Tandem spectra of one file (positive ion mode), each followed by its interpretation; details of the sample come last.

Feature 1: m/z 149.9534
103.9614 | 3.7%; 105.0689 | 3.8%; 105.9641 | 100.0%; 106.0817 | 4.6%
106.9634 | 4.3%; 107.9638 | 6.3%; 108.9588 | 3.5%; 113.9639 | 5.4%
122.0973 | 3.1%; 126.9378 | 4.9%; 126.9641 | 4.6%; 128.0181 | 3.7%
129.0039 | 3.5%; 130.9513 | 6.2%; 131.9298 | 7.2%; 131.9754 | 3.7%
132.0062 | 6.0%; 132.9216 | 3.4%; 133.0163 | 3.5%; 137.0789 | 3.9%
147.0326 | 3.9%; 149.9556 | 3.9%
Likely inorganic or metal-containing ion. It comes off at 4.3 min.

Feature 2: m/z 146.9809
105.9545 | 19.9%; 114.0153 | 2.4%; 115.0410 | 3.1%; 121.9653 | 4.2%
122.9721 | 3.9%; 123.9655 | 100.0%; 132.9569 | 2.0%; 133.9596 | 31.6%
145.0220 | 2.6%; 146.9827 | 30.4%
Likely inorganic or metal-containing ion. It comes off at 4.3 min.

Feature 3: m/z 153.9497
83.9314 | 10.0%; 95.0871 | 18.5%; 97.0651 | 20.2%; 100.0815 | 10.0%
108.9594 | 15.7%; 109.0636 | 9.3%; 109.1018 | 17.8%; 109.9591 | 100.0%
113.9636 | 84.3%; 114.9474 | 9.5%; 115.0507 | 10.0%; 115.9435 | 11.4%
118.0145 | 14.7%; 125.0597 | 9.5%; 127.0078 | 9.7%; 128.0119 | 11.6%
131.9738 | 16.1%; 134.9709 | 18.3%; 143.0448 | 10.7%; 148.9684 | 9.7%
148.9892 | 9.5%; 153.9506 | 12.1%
No formula scored well. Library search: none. It comes off at 4.3 min.

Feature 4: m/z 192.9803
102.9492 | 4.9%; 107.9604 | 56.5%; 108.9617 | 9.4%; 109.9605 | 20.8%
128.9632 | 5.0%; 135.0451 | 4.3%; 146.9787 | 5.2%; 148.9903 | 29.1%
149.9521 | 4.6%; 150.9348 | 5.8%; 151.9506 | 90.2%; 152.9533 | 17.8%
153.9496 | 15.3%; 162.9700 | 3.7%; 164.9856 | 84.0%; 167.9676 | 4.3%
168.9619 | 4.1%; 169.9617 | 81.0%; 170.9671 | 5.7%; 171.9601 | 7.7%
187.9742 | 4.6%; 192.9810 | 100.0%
Likely inorganic or metal-containing ion. It comes off at 4.4 min.

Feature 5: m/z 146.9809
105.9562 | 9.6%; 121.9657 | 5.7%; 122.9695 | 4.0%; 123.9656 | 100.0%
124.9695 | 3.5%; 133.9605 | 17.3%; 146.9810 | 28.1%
Likely inorganic or metal-containing ion. It comes off at 4.4 min.

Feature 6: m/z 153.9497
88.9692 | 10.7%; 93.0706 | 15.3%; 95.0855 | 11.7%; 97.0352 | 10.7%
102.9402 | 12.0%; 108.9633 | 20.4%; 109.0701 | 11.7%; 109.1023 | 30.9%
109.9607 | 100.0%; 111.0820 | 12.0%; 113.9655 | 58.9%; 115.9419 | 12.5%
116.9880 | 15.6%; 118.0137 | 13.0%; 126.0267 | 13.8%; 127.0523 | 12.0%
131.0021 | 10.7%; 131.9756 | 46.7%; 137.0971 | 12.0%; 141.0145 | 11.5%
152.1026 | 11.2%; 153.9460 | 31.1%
Mass differences fit CO2 to 109.9607. No formula scored well. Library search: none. It comes off at 4.4 min.

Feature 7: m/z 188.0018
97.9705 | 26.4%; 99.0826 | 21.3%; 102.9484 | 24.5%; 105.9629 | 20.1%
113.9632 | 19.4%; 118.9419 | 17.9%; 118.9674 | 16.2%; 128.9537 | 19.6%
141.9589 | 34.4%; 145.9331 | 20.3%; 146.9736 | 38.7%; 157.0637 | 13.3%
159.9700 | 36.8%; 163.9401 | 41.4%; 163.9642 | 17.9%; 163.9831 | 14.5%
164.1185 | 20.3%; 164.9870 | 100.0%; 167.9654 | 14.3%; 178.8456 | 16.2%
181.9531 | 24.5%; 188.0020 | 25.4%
Likely inorganic or metal-containing ion. It comes off at 4.4 min.

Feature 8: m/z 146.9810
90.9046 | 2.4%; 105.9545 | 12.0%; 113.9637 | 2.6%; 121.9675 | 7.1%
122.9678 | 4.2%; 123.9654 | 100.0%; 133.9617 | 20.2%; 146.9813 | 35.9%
Likely inorganic or metal-containing ion. It comes off at 4.4 min.

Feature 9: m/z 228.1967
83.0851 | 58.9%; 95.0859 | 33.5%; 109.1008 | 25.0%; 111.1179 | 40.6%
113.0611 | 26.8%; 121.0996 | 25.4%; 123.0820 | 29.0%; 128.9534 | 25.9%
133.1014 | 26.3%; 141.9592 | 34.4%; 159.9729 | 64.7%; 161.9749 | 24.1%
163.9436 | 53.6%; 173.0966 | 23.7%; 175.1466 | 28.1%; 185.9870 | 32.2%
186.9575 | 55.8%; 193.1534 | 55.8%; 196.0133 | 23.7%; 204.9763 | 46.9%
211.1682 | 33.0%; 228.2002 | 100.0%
No formula scored well. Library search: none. It comes off at 4.4 min.

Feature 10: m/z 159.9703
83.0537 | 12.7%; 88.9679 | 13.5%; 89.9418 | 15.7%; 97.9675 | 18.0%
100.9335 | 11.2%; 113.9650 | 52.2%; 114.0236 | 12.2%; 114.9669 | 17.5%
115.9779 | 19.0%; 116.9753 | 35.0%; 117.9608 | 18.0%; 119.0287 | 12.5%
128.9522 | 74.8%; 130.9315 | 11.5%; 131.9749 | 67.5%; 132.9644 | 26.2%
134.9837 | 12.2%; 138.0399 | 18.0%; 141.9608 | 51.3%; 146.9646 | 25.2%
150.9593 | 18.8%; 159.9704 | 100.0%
Likely inorganic or metal-containing ion. It comes off at 4.4 min.

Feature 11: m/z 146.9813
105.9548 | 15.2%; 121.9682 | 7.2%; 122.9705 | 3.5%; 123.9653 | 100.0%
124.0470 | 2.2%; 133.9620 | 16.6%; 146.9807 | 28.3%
Likely inorganic or metal-containing ion. It comes off at 4.4 min.

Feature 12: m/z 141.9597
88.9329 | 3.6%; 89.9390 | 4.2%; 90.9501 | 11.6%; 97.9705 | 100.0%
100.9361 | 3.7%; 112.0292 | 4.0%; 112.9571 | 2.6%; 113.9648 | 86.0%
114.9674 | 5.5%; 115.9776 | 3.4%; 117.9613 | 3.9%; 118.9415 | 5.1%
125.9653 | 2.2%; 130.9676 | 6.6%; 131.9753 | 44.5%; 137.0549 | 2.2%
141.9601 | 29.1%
Likely inorganic or metal-containing ion. It comes off at 4.4 min.

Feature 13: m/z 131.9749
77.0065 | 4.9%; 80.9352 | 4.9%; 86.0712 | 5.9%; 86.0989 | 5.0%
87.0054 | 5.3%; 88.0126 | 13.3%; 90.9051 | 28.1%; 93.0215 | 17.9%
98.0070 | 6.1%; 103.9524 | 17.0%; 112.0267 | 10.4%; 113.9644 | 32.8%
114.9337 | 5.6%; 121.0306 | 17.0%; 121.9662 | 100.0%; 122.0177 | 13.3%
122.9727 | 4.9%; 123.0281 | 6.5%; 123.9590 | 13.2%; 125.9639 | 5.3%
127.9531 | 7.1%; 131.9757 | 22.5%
Likely inorganic or metal-containing ion. It comes off at 4.4 min.

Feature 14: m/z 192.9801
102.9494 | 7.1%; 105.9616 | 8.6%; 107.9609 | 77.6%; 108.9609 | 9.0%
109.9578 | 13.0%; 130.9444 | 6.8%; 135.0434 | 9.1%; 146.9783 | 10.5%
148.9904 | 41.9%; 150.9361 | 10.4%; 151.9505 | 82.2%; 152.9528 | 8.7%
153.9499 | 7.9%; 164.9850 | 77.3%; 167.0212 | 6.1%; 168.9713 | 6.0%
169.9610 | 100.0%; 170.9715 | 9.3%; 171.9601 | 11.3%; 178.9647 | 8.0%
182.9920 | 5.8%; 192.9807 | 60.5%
Likely inorganic or metal-containing ion. It comes off at 4.4 min.

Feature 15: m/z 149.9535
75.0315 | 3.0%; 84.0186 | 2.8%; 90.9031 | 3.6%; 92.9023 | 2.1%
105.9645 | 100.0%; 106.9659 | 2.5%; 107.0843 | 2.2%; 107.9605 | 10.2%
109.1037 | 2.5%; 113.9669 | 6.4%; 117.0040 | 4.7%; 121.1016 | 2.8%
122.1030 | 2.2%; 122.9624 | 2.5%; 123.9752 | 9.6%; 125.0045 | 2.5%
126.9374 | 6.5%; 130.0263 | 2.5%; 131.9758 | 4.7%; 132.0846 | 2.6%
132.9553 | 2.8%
Likely inorganic or metal-containing ion. It comes off at 4.4 min.

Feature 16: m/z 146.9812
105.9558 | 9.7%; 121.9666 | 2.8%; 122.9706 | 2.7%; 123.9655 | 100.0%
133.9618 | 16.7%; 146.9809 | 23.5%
Likely inorganic or metal-containing ion. It comes off at 4.4 min.

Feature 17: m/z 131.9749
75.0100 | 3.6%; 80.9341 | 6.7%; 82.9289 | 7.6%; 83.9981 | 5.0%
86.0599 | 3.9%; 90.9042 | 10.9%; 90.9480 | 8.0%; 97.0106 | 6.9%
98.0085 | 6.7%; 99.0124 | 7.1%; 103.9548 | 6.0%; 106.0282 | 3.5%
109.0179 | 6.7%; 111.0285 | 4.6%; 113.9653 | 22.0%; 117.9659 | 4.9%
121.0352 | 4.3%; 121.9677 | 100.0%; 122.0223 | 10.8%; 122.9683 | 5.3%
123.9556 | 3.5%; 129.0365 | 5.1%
Likely inorganic or metal-containing ion. A better scan would help confirm this. It comes off at 4.4 min.

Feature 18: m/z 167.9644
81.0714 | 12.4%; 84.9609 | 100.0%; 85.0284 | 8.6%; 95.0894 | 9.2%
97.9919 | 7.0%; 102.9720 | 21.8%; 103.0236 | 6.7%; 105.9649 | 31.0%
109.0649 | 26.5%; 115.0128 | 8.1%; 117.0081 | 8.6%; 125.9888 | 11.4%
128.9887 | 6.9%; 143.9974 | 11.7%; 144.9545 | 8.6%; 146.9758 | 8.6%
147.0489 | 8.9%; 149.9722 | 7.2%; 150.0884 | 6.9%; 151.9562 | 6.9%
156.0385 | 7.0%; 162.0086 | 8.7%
No formula scored well. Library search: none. It comes off at 4.4 min.

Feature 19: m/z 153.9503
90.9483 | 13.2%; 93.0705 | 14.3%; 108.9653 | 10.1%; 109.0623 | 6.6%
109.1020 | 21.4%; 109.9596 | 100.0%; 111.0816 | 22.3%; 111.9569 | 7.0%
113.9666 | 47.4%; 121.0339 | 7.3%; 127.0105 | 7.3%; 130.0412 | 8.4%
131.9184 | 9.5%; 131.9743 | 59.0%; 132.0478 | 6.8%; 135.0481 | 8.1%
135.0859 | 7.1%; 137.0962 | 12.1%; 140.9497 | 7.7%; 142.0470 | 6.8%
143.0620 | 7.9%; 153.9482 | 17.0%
No formula scored well. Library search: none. It comes off at 4.4 min.

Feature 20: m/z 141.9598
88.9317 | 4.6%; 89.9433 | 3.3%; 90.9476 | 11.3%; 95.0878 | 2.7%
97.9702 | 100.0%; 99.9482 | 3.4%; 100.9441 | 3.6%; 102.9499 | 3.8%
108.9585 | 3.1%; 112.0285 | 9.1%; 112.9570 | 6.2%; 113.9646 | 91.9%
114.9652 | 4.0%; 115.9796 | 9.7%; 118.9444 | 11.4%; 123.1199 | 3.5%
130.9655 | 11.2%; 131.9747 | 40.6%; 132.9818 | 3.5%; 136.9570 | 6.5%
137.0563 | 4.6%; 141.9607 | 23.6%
Likely inorganic or metal-containing ion. It comes off at 4.4 min.

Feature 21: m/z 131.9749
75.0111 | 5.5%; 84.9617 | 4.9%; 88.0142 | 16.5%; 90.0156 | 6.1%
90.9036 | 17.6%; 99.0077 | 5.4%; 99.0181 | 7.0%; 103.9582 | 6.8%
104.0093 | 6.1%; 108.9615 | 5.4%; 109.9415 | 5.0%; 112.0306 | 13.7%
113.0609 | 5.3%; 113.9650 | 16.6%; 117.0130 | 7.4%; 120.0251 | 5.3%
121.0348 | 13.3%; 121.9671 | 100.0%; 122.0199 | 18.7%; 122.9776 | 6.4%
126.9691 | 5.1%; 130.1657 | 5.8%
Likely inorganic or metal-containing ion. A better scan would help confirm this. It comes off at 4.4 min.

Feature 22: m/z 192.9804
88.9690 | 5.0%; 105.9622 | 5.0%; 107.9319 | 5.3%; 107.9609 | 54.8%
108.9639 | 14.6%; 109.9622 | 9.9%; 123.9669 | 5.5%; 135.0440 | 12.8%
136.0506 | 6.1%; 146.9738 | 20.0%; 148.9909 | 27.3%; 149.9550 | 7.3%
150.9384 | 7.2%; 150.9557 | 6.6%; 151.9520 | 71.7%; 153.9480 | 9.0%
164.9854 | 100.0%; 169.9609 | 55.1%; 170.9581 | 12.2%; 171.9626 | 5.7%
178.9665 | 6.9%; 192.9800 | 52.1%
Likely inorganic or metal-containing ion. It comes off at 4.4 min.

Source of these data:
MS platform: maXis 4G
This injection: run type: blank
Data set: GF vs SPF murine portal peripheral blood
Tags: blood, mouse, bile acids, portal, peripheral, SPF
